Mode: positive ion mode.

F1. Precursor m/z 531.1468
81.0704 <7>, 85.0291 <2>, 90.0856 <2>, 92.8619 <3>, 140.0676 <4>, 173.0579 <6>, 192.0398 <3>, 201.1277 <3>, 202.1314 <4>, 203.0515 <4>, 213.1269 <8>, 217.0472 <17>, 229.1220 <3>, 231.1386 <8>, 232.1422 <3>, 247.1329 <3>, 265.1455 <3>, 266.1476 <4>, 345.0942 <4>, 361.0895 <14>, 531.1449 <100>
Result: Fragments with one fitting formula: 85.0291 C4H5O2+, 81.0704 C6H9+. Eluted at 3.2 min.

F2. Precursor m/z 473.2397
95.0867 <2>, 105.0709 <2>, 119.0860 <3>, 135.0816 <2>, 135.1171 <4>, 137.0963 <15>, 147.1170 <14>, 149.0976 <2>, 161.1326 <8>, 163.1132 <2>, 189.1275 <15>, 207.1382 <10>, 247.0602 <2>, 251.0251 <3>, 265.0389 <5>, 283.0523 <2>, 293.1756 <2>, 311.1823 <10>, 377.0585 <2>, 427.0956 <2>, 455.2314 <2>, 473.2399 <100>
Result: Mass differences fit C6H12O6 to 293.1756. Fragments with one fitting formula: 161.1326 C12H17+, 147.1170 C11H15+, 137.0963 C9H13O+, 135.1171 C10H15+, 119.0860 C9H11+. Eluted at 3.2 min.

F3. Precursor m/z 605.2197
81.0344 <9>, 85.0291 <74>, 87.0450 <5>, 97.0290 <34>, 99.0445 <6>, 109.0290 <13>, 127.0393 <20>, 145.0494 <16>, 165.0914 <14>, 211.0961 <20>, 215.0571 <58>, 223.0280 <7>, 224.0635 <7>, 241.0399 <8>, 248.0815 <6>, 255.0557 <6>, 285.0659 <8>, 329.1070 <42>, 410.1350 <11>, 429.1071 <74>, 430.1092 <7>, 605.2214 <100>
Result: Fragments with one fitting formula: 165.0914 C10H13O2+, 127.0393 C6H7O3+, 109.0290 C6H5O2+, 99.0445 C5H7O2+, 97.0290 C5H5O2+, 85.0291 C4H5O2+. Eluted at 3.2 min.

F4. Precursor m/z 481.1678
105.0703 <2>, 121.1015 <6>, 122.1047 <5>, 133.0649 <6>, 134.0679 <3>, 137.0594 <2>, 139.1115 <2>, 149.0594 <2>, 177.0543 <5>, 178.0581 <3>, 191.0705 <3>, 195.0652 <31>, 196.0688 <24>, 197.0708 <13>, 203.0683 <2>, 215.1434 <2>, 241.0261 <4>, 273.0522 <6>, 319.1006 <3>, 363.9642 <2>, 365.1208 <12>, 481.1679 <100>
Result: Fragments with one fitting formula: 139.1115 C9H15O+, 121.1015 C9H13+, 105.0703 C8H9+. Eluted at 3.3 min.

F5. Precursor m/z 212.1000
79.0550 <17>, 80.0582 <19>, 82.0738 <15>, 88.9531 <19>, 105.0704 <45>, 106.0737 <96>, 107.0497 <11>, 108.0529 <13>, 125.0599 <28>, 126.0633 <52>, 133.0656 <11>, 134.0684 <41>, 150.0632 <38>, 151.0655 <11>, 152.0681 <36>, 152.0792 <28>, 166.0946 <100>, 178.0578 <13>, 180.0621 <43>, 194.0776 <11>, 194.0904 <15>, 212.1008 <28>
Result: Composition C11H15O4+; not identified further. The selected precursor is its M+1 isotope peak. Eluted at 3.3 min.

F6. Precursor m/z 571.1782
85.0291 <4> = C4H5O2+, 91.9461 <4>, 163.0766 <4>, 173.0583 <7> = C9H10NaO2+, 191.0705 <7> = C11H11O3+, 217.0300 <4>, 217.0469 <21> = C10H10NaO4+, 238.1251 <4>, 249.1127 <9> = C14H17O4+, 250.1163 <13>, 361.0894 <21> = C16H18NaO8+, 571.1772 <100> = precursor
Result: Ion C27H32NaO12+, likely [M+Na]+ of C27H32O12; structure open. Eluted at 3.3 min.
Structure candidates for C27H32O12 [M+Na]+, most likely first: COc1cc(C=CC(=O)OCC2OC(Oc3c(OC)cc(C=CCO)cc3OC)C(O)C(O)C2O)ccc1O (in silico): 0.07; COc1cc(C=CC(=O)O)ccc1OCC1OC(Oc2c(OC)cc(C=CCO)cc2OC)C(O)C(O)C1O (in silico): 0.04; not listed: 0.89

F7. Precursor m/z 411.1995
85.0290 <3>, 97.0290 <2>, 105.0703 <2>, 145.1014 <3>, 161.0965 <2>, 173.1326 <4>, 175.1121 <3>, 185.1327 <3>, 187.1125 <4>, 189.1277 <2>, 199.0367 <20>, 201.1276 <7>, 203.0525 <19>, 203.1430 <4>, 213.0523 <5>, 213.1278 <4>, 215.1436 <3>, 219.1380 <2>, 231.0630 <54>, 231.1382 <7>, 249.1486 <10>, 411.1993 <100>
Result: Tentative composition C19H32NaO8+. A better scan would help confirm this. Eluted at 3.3 min.

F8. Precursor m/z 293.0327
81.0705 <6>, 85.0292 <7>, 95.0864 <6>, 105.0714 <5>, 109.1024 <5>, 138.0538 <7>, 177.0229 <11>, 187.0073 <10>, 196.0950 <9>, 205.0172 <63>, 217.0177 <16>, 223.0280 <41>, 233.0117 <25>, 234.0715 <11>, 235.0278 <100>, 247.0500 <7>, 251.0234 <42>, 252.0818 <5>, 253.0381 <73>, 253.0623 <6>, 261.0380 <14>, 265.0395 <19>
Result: Mass differences fit C2H2O to 251.0234, C2H4O2 to 233.0117. Fragments with one fitting formula: 81.0705 C6H9+. Eluted at 3.4 min.

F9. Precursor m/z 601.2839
85.0292 <5> = C4H5O2+, 105.0190 <4> = C3H5O4+, 107.0496 <4> = C7H7O+, 127.0394 <4> = C6H7O3+, 159.0803 <8> = C11H11O+, 160.0846 <5>, 167.0705 <20> = C9H11O3+, 168.0737 <9>, 187.0752 <13> = C12H11O2+, 188.0790 <9>, 204.0789 <4>, 205.0825 <4>, 219.1016 <10> = C13H15O3+, 220.1046 <9>, 231.1012 <6> = C14H15O3+, 232.1054 <7>, 249.1121 <100> = C14H17O4+, 250.1157 <97>, 285.0951 <5> = C11H18NaO7+, 386.1698 <4>, 423.2349 <17> = C21H36NaO7+, 601.2837 <51> = precursor
Result: Tentative composition C27H46NaO13+. Eluted at 3.4 min.

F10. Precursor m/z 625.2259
85.0290 <10> = C4H5O2+, 108.0893 <4>, 163.0392 <17> = C9H7O3+, 217.0475 <7> = C10H10NaO4+, 258.1532 <5>, 271.0602 <98> = C15H11O5+, 272.0633 <78>, 273.0655 <64>, 287.0555 <26> = C15H11O6+, 345.9459 <5>, 350.8611 <4>, 397.9230 <5>, 563.1276 <5>, 625.2267 <100> = precursor
Result: Tentative composition C31H38NaO12+. Eluted at 3.4 min.

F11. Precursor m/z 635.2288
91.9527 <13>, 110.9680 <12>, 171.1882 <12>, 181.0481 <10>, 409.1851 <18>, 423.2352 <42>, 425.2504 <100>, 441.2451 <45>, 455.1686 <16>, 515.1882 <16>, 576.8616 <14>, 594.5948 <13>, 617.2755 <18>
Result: Composition C29H40NaO14+; not identified further. Another ion of the same compound would help confirm this. Eluted at 3.4 min.

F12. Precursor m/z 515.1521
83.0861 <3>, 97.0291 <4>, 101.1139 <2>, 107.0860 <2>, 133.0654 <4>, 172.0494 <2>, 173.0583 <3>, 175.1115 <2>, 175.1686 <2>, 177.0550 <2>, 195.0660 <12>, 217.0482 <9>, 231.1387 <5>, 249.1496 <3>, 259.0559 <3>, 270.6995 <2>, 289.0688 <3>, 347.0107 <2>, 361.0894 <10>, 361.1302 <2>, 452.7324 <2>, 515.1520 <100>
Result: Fragments with one fitting formula: 107.0860 C8H11+, 97.0291 C5H5O2+, 83.0861 C6H11+. Eluted at 3.4 min.

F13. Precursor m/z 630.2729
85.0292 <7> = C4H5O2+, 107.0496 <11> = C7H7O+, 109.1016 <6> = C8H13+, 119.0860 <9> = C9H11+, 135.1168 <13> = C10H15+, 167.0704 <100> = C9H11O3+, 173.0597 <23> = C11H9O2+, 181.0497 <36> = C9H9O4+, 181.0856 <8> = C10H13O3+, 187.0761 <8> = C12H11O2+, 199.0765 <7> = C13H11O2+, 203.1795 <19> = C15H23+, 205.0860 <41> = C12H13O3+, 217.0861 <38> = C13H13O3+, 221.1901 <13> = C15H25O+, 231.1016 <34> = C14H15O3+, 235.0963 <9> = C13H15O4+, 247.0964 <12> = C14H15O4+, 330.1101 <7>, 383.1488 <33>, 385.1645 <17>, 401.1588 <10>
Result: Tentatively COc1cc(C(OC)C2COC(c3cc(OC)c(O)c(OC)c3)C2COC2OC(CO)C(O)C(O)C2O)cc(OC)c1O or a related isomer (C29H40O14, [M+NH4]+). Likely class: Lignan glycosides. Eluted at 3.4 min.
Structure candidates for C29H40O14 [M+NH4]+, most likely first: COc1cc(C(OC)C2COC(c3cc(OC)c(O)c(OC)c3)C2COC2OC(CO)C(O)C(O)C2O)cc(OC)c1O: 0.41; COc1cc(C2OCC(C(OC)c3cc(OC)c(OC4OC(CO)C(O)C(O)C4O)c(OC)c3)C2CO)cc(OC)c1O (in silico): 0.04; not listed: 0.55

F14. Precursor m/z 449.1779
81.0705 <4> = C6H9+, 86.0971 <6>, 93.0707 <4> = C7H9+, 95.0861 <7> = C7H11+, 105.0707 <5> = C8H9+, 107.0860 <4> = C8H11+, 109.1015 <4> = C8H13+, 119.0858 <7> = C9H11+, 145.1012 <6> = C11H13+, 157.1018 <5> = C12H13+, 159.1171 <5> = C12H15+, 163.0757 <15> = C10H11O2+, 164.0787 <8>, 173.1329 <5> = C13H17+, 185.1327 <5> = C14H17+, 187.1488 <5> = C14H19+, 199.1490 <5> = C15H19+, 287.0559 <18>, 287.0934 <6>, 287.1250 <78> = C15H20NaO4+, 431.1682 <8> = C21H28NaO8+, 449.1786 <100> = precursor
Result: Ion C21H30NaO9+, likely [M+Na]+ of C21H30O9; structure open. Eluted at 3.4 min.

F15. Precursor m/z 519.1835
85.0291 <5> = C4H5O2+, 95.0861 <10> = C7H11+, 104.1075 <8>, 105.0704 <6> = C8H9+, 107.0859 <10> = C8H11+, 109.1016 <53> = C8H13+, 119.0858 <47> = C9H11+, 121.1017 <10> = C9H13+, 123.0809 <6> = C8H11O+, 133.1014 <18> = C10H13+, 135.1170 <100> = C10H15+, 137.0962 <11> = C9H13O+, 149.1326 <5> = C11H17+, 151.1481 <6> = C11H19+, 175.1483 <58> = C13H19+, 193.1589 <82> = C13H21O+, 195.0654 <31> = C10H11O4+, 211.1694 <52> = C13H23O2+, 271.1304 <15> = C15H20NaO3+, 433.1847 <7> = C21H30NaO8+, 475.1945 <11> = C23H32NaO9+, 519.1803 <22> = precursor
Result: Ion C24H32NaO11+, likely [M+Na]+ of C24H32O11; structure open. A better scan would help confirm this. Eluted at 3.4 min.

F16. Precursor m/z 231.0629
81.0341 <6> = C5H5O+, 81.0707 <3>, 85.0292 <4> = C4H5O2+, 87.0084 <4>, 105.0705 <3>, 119.0861 <4>, 127.0393 <3>, 143.0860 <5>, 145.1017 <3>, 157.1013 <8>, 159.1174 <4>, 170.1095 <4>, 185.1328 <11>, 198.1041 <5>, 199.0368 <100> = C10H8NaO3+, 201.1276 <4>, 203.0680 <14> = C10H12NaO3+, 213.0524 <33> = C11H10NaO3+, 213.1277 <21>, 231.0634 <61> = precursor
Result: Ion C11H12NaO4+, likely [M+Na]+ of C11H12O4; structure open. A better scan would help confirm this. Eluted at 3.5 min.

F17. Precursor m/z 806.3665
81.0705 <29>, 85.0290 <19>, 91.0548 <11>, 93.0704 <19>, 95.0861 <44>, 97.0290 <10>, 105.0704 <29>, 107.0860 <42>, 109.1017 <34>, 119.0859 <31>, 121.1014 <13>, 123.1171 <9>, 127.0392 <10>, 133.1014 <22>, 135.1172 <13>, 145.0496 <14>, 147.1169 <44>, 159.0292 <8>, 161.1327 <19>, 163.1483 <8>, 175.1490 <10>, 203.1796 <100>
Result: Fragments with one fitting formula: 163.1483 C12H19+, 161.1327 C12H17+, 159.0292 C6H7O5+, 147.1169 C11H15+, 145.0496 C6H9O4+, 135.1172 C10H15+, 133.1014 C10H13+, 127.0392 C6H7O3+, 123.1171 C9H15+, 121.1014 C9H13+, 119.0859 C9H11+, 109.1017 C8H13+, 107.0860 C8H11+, 105.0704 C8H9+, 97.0290 C5H5O2+, 95.0861 C7H11+, 93.0704 C7H9+, 91.0548 C7H7+, 85.0290 C4H5O2+, 81.0705 C6H9+. Eluted at 3.5 min.

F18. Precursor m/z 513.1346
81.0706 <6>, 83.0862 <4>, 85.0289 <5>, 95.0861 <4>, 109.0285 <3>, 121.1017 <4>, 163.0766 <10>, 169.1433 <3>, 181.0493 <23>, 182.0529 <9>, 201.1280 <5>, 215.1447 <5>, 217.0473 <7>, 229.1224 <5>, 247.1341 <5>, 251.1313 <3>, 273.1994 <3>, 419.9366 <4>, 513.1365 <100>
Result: Fragments with one fitting formula: 121.1017 C9H13+, 109.0285 C6H5O2+, 95.0861 C7H11+, 85.0289 C4H5O2+, 83.0862 C6H11+. Eluted at 3.5 min.

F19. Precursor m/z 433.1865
81.0707 <4> = C6H9+, 95.0863 <4> = C7H11+, 107.0864 <3> = C8H11+, 119.0858 <4> = C9H11+, 121.1018 <3> = C9H13+, 123.1169 <3> = C9H15+, 133.1013 <3> = C10H13+, 145.1021 <3> = C11H13+, 159.1166 <3> = C12H15+, 167.1068 <4> = C10H15O2+, 173.1321 <8> = C13H17+, 174.1360 <12>, 181.0495 <11> = C9H9O4+, 185.1163 <3>, 189.0553 <3> = C11H9O3+, 217.1596 <3> = C15H21O+, 218.1631 <5>, 221.0813 <6> = C12H13O4+, 236.1723 <4>, 271.0601 <33> = C15H11O5+, 403.1405 <3> = C21H23O8+, 433.1841 <100> = precursor
Result: Tentative composition C23H29O8+. This spectrum alone may not be enough to confirm it. Eluted at 3.5 min.

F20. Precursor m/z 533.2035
85.0289 <13> = C4H5O2+, 97.0291 <8> = C5H5O2+, 104.1074 <9>, 105.0705 <9> = C8H9+, 107.0495 <14> = C7H7O+, 133.0650 <9> = C9H9O+, 161.0595 <13> = C10H9O2+, 163.0755 <9> = C10H11O2+, 167.0704 <100> = C9H11O3+, 175.0755 <63> = C11H11O2+, 187.0753 <23> = C12H11O2+, 191.0704 <17> = C11H11O3+, 193.0861 <26> = C11H13O3+, 195.0654 <19> = C10H11O4+, 199.0758 <14> = C13H11O2+, 281.1182 <13> = C18H17O3+, 289.0872 <8> = C19H13O3+, 309.1122 <17> = C19H17O4+, 321.1133 <10> = C20H17O4+, 341.1377 <20> = C20H21O5+, 353.1373 <13>, 357.1898 <9>
Result: Tentatively COc1cc(C2Oc3c(OC)cc(C=CCO)cc3C2COC2OC(CO)C(O)C(O)C2O)cc(OC)c1O or a related isomer (C27H34O12, [M+H-H2O]+). Eluted at 3.5 min.

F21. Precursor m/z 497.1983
85.0291 <5> = C4H5O2+, 95.0863 <7> = C7H11+, 145.1013 <10> = C11H13+, 159.1173 <4> = C12H15+, 165.0913 <8> = C10H13O2+, 173.0960 <5> = C12H13O+, 173.1325 <8> = C13H17+, 181.0494 <10> = C9H9O4+, 185.1330 <8> = C14H17+, 187.1118 <4> = C13H15O+, 187.1480 <10> = C14H19+, 195.0659 <7> = C10H11O4+, 201.1276 <28> = C14H17O+, 213.1274 <24> = C15H17O+, 215.1431 <43> = C15H19O+, 231.1379 <23> = C15H19O2+, 249.1483 <16> = C15H21O3+, 300.1537 <4>, 411.1976 <10>, 429.1339 <9>, 453.2094 <42> = C21H34NaO9+, 497.2009 <100> = precursor
Result: Ion C22H34NaO11+, likely [M+Na]+ of C22H34O11; structure open. A better scan would help confirm this. Eluted at 3.5 min.

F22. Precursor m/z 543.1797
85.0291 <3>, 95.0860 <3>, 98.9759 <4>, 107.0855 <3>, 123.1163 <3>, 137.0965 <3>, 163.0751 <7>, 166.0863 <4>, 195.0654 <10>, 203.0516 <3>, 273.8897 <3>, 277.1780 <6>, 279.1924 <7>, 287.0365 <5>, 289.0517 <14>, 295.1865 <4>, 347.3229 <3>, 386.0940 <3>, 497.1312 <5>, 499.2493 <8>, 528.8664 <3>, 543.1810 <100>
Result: Fragments with one fitting formula: 137.0965 C9H13O+, 107.0855 C8H11+, 95.0860 C7H11+, 85.0291 C4H5O2+. Eluted at 3.5 min.

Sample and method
Organism: Stachytarpheta cayennensis
Instrument: Q Exactive
Preparation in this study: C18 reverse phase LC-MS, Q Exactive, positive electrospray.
This injection: extract: methanol-water (4:1); method: C18 reverse phase, positive mode, Q Exactive; latitude and longitude as deposited: 21.63 N, 158.05 W; material: plant
Data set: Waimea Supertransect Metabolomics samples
